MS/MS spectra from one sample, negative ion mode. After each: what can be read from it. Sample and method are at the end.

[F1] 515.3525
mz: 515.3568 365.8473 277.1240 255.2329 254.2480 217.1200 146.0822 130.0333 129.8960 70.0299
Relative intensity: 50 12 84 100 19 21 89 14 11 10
ann: [C27H51N2O5S- precursor] - - [C16H31O2-] [C16H32NO-] [C9H17N2O4-] [C6H12NO3-] [C5H8NOS-] - [C3H4NO-]
C27H51N2O5S-; most likely C27H52N2O5S as [M-H]-. No structure assigned. RT = 527 s Collision energy 30.
Possible structures for C27H52N2O5S [M-H]- (probability): CCCCCCCCCCCCCCCC(=O)SCCNC(=O)CCNC(=O)C(O)C(C)(C)CO (in silico) 15% | CCCCCCCCCCCCCCCC(=O)OC(C(=O)NCCC(=O)NCCS)C(C)(C)CO (in silico) 6% | other 79%

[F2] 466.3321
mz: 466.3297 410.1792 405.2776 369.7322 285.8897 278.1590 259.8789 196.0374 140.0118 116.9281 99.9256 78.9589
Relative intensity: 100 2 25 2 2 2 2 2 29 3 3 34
ann: [C23H49NO6P- precursor] - [C21H42O5P- loss of C2H7NO] - - - - [C5H11NO5P-] [C2H7NO4P-] - - [O3P-]
A weak lead: LPE O-18:0, C23H50NO6P, [M-H]-. RT = 522 s Collision energy 30.

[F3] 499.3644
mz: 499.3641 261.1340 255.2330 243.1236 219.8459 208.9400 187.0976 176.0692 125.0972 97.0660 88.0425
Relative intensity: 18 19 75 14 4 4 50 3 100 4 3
ann: [C28H51O7- precursor] [C12H21O6-] [C16H31O2-] [C12H19O5-] - - [C9H15O4-] - [C8H13O-] [C6H9O-] -
Ion formula probably C28H51O7-. RT = 524 s Collision energy 30.

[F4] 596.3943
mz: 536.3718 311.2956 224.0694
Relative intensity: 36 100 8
ann: [C27H55NO7P- loss of C2H4O2] [C20H39O2-] [C7H15NO5P-]
A weak lead: LPC 20:0, C28H58NO7P, [M+HCOO]-. RT = 545 s Collision energy 30.

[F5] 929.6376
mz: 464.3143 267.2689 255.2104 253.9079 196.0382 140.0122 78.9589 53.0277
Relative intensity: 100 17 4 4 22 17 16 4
ann: [C23H47NO6P-] [C18H35O-] - - [C5H11NO5P-] [C2H7NO4P-] [O3P-] -
Ion formula probably C46H95N2O12P2-. This ion alone may not settle the call. RT = 509 s Collision energy 30.

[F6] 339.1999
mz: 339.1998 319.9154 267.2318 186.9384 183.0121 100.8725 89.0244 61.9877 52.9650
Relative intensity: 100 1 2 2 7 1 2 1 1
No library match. Candidate ion formulas, none certain: C19H31O3S- 0.38. RT = 521 s Collision energy 30.

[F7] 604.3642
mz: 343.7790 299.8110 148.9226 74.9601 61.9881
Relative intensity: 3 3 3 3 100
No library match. Candidate ion formulas, none certain: C37H50NO6- 0.67. RT = 532 s Collision energy 30.

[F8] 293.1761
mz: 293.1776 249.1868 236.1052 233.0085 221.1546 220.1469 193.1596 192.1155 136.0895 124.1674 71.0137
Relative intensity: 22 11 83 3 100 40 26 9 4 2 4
ann: [C17H25O4- precursor] [C16H25O2- loss of CO2] [C13H16O4-•] - [C14H21O2- loss of C3H4O2] [C14H20O2-•] [C13H21O- loss of C4H4O3] - - - [C3H3O2-]
[M-H]- of C17H26O4; probably CC(C)(C)C1=CC(O)(CCC(=O)O)C=C(C(C)(C)C)C1=O or a near isomer. Class: Prenol lipids. RT = 521 s Collision energy 30.
Possible structures for C17H26O4 [M-H]- (probability): CC(C)(C)C1=CC(O)(CCC(=O)O)C=C(C(C)(C)C)C1=O 45% | other 55%

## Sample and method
MS platform: Thermo Q Exactive Orbitrap
Sample: method: negative mode; run type: pooled QC; chromatography: Reversed phase; Imtakt Cadenza CD-C18 (150 x 2.1mm, 3um); material: Heart; treatment: High Fat Diet
Study: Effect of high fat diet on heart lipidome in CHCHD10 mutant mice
